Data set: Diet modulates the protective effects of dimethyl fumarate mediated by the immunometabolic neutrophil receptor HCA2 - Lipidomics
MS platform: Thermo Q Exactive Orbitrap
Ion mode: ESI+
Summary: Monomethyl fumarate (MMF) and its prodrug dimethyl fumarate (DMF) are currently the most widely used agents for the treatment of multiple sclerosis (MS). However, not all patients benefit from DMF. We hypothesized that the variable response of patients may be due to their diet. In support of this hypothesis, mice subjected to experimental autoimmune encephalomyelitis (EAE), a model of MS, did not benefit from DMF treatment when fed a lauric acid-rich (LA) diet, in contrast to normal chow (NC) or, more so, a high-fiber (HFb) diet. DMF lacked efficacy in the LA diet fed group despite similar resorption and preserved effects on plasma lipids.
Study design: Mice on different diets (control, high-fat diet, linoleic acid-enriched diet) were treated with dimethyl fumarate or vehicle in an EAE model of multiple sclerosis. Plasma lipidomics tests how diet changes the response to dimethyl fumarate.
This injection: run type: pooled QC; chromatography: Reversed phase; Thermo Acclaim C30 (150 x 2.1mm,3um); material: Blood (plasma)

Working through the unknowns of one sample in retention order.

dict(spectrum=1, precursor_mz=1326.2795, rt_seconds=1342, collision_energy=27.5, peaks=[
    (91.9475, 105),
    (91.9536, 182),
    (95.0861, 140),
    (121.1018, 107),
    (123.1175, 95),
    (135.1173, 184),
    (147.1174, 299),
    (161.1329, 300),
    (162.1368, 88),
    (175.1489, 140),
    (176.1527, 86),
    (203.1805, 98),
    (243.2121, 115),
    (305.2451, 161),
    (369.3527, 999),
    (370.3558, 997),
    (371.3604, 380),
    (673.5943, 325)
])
Fragments with one fitting formula: 161.1329 C12H17+, 147.1174 C11H15+, 135.1173 C10H15+, 123.1175 C9H15+, 121.1018 C9H13+, 95.0861 C7H11+.

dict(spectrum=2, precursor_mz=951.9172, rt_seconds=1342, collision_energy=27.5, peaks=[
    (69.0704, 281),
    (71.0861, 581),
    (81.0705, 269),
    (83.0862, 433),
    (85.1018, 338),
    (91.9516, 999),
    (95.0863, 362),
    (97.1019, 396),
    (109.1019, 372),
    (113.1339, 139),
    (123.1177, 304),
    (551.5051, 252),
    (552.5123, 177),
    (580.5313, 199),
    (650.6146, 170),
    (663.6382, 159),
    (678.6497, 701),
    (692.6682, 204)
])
Ion formula probably C60H120NO6+. What was isolated is the M+1 isotope of that ion. Estimated probability 0.79. The spectrum may be mixed.

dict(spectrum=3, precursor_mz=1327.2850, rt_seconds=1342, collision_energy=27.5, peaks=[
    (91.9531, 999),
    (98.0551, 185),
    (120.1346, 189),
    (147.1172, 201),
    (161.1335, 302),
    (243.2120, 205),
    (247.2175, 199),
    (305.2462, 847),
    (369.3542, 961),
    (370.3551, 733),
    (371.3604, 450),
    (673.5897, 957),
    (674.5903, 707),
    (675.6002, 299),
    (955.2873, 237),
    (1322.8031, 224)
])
Fragments with one fitting formula: 161.1335 C12H17+, 147.1172 C11H15+. The spectrum may be mixed.

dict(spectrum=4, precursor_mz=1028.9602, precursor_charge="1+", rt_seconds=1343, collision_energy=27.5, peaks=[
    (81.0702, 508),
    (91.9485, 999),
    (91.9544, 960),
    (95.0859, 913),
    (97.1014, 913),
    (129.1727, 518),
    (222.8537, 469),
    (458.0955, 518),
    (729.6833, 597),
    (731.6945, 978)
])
Ion formula probably C66H126NO6+. Estimated probability 0.72.
Peaks:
  731.6945: C48H91O4+
  729.6833: C48H89O4+
  97.1014: C7H13+
  95.0859: C7H11+
  81.0702: C6H9+

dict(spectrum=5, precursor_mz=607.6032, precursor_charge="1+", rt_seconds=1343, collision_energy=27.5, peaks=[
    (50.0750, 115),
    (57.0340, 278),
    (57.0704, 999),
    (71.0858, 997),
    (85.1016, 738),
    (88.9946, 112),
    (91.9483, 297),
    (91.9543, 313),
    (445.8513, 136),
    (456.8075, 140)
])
Candidate ion formulas, none certain: C40H79O3+ 0.68. The first would be C40H78O3 as [M+H]+. Under C40H79O3+: fragment formulas: 85.1016 C6H13+, 71.0858 C5H11+, 57.0704 C4H9+, 57.0340 C3H5O+.

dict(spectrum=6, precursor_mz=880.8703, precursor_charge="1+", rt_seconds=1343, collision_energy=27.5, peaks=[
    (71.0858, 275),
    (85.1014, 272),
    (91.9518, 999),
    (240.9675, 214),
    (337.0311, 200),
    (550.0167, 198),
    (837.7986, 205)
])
Fragments with one fitting formula: 85.1014 C6H13+, 71.0858 C5H11+.

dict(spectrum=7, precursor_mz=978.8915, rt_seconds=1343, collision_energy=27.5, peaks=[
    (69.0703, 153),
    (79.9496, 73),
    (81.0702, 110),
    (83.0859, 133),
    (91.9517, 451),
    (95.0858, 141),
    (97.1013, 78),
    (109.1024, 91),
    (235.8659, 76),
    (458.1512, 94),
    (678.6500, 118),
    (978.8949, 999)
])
Fragments with one fitting formula: 109.1024 C8H13+, 97.1013 C7H13+, 95.0858 C7H11+, 83.0859 C6H11+, 81.0702 C6H9+, 69.0703 C5H9+. The spectrum may be mixed.

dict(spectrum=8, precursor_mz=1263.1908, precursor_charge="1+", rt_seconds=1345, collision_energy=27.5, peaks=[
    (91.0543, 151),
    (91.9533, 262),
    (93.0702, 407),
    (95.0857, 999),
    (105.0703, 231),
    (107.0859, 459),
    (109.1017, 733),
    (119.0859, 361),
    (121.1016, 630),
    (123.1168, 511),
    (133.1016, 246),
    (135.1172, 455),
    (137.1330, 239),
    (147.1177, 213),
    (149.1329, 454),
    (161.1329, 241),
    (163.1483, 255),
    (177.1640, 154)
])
Fragments with one fitting formula: 163.1483 C12H19+, 161.1329 C12H17+, 149.1329 C11H17+, 147.1177 C11H15+, 137.1330 C10H17+, 135.1172 C10H15+, 133.1016 C10H13+, 121.1016 C9H13+, 119.0859 C9H11+, 109.1017 C8H13+, 107.0859 C8H11+, 105.0703 C8H9+, 95.0857 C7H11+, 93.0702 C7H9+, 91.0543 C7H7+.

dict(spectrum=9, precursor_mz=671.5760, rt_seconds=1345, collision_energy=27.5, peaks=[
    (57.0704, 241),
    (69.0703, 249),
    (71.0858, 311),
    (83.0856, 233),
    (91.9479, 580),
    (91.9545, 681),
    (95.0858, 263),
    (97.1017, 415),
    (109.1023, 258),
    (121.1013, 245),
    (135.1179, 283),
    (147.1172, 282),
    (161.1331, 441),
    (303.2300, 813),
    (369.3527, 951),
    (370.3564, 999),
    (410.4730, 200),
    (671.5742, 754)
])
Tentatively the lipid CE 18:2 (C45H76O2, [M+Na]+). This ion alone may not settle the call. Estimated probability 0.55.
Peaks:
  671.5742: C45H76NaO2+ precursor
  303.2300: C18H32NaO2+
  161.1331: C12H17+
  147.1172: C11H15+
  135.1179: C10H15+
  121.1013: C9H13+
  109.1023: C8H13+
  97.1017: C7H13+
  95.0858: C7H11+
  83.0856: C6H11+
  71.0858: C5H11+
  69.0703: C5H9+
  57.0704: C4H9+

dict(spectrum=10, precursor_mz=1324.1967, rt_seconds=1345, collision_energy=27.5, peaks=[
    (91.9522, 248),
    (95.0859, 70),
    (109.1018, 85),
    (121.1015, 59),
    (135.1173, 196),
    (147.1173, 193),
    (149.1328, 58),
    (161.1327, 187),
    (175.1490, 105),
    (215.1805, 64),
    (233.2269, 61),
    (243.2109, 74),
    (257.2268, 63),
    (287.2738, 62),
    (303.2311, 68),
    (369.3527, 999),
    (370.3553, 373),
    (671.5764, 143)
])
Fragments with one fitting formula: 161.1327 C12H17+, 149.1328 C11H17+, 147.1173 C11H15+, 135.1173 C10H15+, 121.1015 C9H13+, 109.1018 C8H13+, 95.0859 C7H11+. The spectrum may be mixed.

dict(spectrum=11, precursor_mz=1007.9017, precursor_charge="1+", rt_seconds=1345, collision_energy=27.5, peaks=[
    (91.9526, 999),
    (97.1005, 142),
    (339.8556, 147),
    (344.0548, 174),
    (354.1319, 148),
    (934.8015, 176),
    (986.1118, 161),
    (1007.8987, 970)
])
Ion formula C64H120NaO6+; adduct and structure open. This ion alone may not settle the call. Some main peaks are unassigned, so the spectrum may be mixed.

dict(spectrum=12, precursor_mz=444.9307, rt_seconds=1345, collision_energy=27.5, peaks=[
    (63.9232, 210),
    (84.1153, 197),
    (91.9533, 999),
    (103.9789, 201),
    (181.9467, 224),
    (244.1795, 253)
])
Reads as inorganic or metal-containing ion. Estimated probability 0.65.

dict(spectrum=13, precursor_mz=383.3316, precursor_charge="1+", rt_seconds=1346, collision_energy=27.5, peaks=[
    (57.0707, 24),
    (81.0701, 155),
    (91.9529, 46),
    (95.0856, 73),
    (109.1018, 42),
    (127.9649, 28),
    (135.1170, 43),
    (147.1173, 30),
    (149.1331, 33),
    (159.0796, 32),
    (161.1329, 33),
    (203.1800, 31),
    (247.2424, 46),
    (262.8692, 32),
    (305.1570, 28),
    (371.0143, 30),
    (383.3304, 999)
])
Ion formula probably C27H43O+. Estimated probability 0.74. The spectrum may be mixed.
Ranked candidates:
  CC(C)CCCC(C)C1CCC2C3C(C=O)=C4C=CCCC4(C)C3CCC12C as [M+H]+ (8%)
  25-epoxycholesterol, CC(CCC1OC1(C)C)C1CCC2C3CC=C4CC(O)CCC4(C)C3CCC12C as [M+H-H2O]+ (6%)
  C=C1C=C2CC(C)CCC2(C)C2CCC3(C)C(C(C)CCC(C)=O)CCC3C12 as [M+H]+ (4%)
  cholest-5-en-23-yn-3beta-ol, CC(C)C#CCC(C)C1CCC2C3CC=C4CC(O)CCC4(C)C3CCC12C as [M+H]+ (4%)
  CC1=C(C)C1CC(C)C1CCC2C3CC=C4CC(O)CCC4(C)C3CCC12C as [M+H]+ (3%)
  not listed (75%)
Peaks:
  383.3304: C27H43O+ precursor
  247.2424: C18H31+ (loss of C9H12O)
  203.1800: C15H23+ (loss of C12H20O)
  161.1329: C12H17+
  149.1331: C11H17+
  147.1173: C11H15+
  135.1170: C10H15+
  109.1018: C8H13+
  95.0856: C7H11+
  81.0701: C6H9+
  57.0707: C4H9+

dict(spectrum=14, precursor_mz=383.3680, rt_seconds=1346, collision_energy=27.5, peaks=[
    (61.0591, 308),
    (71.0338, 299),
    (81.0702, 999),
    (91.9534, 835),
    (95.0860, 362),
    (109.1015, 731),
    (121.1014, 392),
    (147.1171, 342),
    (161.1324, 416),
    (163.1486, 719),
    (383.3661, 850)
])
Ion formula C28H47+; adduct and structure open. Likely class: Steroids and steroid derivatives. This scan alone may not settle the call. Estimated probability 0.98. The spectrum may be mixed.
Ranked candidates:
  Campesterol, CC(C)C(C)CCC(C)C1CCC2C3CC=C4CC(O)CCC4(C)C3CCC12C as [M+H-H2O]+ (10%)
  6alpha-hydroxycampestanol, CC(C)C(C)CCC(C)C1CCC2C3CC(O)C4CC(O)CCC4(C)C3CCC12C as [M+H-2H2O]+ (5%)
  not listed (85%)
Peaks:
  383.3661: C28H47+ precursor
  163.1486: C12H19+
  161.1324: C12H17+
  147.1171: C11H15+
  121.1014: C9H13+
  109.1015: C8H13+
  95.0860: C7H11+
  81.0702: C6H9+

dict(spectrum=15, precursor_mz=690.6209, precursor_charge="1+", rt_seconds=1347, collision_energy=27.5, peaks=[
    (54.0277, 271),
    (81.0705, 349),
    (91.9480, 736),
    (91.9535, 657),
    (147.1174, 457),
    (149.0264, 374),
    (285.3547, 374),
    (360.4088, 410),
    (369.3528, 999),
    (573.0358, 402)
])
Ion formula probably C47H80NO2+. Some main peaks are unassigned, so the spectrum may be mixed.
